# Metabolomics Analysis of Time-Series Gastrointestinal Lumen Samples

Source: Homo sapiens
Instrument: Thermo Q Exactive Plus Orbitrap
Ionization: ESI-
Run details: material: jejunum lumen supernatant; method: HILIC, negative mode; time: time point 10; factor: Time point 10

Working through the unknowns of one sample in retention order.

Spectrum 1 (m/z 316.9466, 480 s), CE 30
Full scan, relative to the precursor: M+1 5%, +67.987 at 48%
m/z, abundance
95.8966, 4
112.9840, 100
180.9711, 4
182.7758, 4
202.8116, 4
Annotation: Likely salt cluster ion: C5H5O10Na4-.

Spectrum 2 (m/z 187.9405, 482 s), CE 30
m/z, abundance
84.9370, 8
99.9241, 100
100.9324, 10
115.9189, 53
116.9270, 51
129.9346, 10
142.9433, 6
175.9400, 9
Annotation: Reads as inorganic or metal-containing ion.

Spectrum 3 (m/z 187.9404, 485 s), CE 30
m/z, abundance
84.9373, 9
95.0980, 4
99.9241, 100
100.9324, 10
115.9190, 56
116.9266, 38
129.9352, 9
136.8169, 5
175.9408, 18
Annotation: Reads as inorganic or metal-containing ion.
